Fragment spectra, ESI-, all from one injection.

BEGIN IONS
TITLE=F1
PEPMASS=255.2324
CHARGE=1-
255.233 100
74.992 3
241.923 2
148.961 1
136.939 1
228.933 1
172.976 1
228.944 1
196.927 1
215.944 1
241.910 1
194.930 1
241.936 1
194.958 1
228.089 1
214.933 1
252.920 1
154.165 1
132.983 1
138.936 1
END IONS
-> Likely inorganic or metal-containing ion. Estimated probability 0.80. Observed at 17.0 min. Energy setting: 35.

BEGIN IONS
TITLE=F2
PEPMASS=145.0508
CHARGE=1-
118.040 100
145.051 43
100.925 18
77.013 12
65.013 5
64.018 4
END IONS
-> Best ion formula, uncertain: C6H9O4-. This spectrum alone may not be enough to confirm it. Some main peaks are unassigned, so the spectrum may be mixed. Observed at 17.0 min. Energy setting: 35.

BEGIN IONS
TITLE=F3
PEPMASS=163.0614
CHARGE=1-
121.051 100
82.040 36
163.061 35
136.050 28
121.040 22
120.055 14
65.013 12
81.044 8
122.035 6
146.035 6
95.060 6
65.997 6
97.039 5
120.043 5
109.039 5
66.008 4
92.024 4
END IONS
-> Neutral losses: HCN to 136.050, C2H2O to 121.051, HNCO to 120.055. Observed at 17.1 min. Energy setting: 35.

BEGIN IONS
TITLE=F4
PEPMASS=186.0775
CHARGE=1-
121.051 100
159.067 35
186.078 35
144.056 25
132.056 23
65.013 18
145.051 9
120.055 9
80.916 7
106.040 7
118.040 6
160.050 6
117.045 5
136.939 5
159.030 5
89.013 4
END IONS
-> Neutral losses: HCN to 159.067. Ion formula C9H8N5-; adduct and structure open. A better scan would help confirm this. Observed at 17.1 min. Energy setting: 35.

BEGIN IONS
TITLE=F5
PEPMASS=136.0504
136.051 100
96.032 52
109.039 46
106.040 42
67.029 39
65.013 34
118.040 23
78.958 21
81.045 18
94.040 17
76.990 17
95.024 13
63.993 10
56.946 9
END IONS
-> Neutral losses: H2O to 118.040, HCN to 109.039, CH2O to 106.040, C2H2O to 94.040. Observed at 17.1 min. Energy setting: 35.

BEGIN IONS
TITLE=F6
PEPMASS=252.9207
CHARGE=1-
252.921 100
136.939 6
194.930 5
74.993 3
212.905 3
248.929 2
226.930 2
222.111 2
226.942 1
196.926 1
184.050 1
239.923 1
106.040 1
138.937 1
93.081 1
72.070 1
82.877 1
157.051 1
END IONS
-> Likely inorganic or metal-containing ion. Estimated probability 0.80. Observed at 17.1 min. Energy setting: 35.

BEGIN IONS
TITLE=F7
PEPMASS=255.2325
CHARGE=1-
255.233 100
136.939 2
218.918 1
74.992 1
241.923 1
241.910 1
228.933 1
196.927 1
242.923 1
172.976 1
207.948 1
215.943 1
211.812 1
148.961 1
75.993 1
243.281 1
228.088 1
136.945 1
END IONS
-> Best ion formula, uncertain: C16H31O2-. Observed at 17.2 min. Energy setting: 35.

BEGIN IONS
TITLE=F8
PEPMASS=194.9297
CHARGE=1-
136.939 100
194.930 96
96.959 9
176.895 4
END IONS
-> Likely inorganic or metal-containing ion. Estimated probability 0.80. Observed at 17.2 min. Energy setting: 35.

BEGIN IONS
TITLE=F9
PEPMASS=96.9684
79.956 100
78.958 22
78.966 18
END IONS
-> Likely inorganic or metal-containing ion. A better scan would help confirm this. Estimated probability 0.78. The spectrum may be mixed. Observed at 17.2 min. Energy setting: 35.

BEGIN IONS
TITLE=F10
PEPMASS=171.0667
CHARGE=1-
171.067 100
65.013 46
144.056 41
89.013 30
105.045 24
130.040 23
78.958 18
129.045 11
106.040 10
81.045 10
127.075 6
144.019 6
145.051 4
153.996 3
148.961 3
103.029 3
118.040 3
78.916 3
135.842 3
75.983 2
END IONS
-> Neutral losses: HCN to 144.056. Best ion formula, uncertain: C9H7N4-. This spectrum alone may not be enough to confirm it. Observed at 17.2 min. Energy setting: 35.

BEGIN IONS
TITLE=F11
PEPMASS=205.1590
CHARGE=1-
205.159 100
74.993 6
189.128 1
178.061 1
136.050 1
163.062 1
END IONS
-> Best ion formula, uncertain: C14H21O-. A better scan would help confirm this. Observed at 17.3 min. Energy setting: 35.

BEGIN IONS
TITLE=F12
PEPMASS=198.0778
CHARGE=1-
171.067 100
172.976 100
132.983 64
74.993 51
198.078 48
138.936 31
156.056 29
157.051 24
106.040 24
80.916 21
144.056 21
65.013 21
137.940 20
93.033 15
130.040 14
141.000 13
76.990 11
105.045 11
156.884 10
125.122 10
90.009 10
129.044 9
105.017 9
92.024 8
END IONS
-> Neutral losses: HCN to 171.067. Fragments with one fitting formula: 157.051 C7H9O4-. Observed at 17.3 min. Energy setting: 35.

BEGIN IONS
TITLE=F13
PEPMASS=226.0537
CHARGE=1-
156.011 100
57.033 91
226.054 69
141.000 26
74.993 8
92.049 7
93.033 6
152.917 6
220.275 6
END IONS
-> Best ion formula, uncertain: C10H12NO3S-. This spectrum alone may not be enough to confirm it. Observed at 17.3 min. Energy setting: 35.

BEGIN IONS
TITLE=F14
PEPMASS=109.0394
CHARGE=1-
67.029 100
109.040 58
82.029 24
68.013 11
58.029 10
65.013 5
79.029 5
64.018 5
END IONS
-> Neutral losses: HCN to 82.029, C2H2O to 67.029. Observed at 17.3 min. Energy setting: 35.

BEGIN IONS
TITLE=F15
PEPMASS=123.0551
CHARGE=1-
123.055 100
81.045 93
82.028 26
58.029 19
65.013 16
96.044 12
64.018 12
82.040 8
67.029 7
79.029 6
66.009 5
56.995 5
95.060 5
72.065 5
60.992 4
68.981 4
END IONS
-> Neutral losses: HCN to 96.044, C2H2O to 81.045. Observed at 17.3 min. Energy setting: 35.

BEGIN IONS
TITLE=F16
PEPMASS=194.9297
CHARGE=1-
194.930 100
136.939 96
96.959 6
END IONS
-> Likely inorganic or metal-containing ion. Estimated probability 0.80. Observed at 17.4 min. Energy setting: 35.

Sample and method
Acquired on: Q Exactive
Study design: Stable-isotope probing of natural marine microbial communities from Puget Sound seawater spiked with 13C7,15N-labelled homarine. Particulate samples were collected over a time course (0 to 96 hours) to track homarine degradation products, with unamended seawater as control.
Material: marine particulate matter on filter
Method: HILIC negative mode DDA
Setting: Puget Sound seawater, 8 m depth, summer
Dose: 90 nM
Treatment: 13C7,15N-labelled homarine
Latitude and longitude as deposited: 48.15 N, 123.01 W
Time: 48 hours
Title: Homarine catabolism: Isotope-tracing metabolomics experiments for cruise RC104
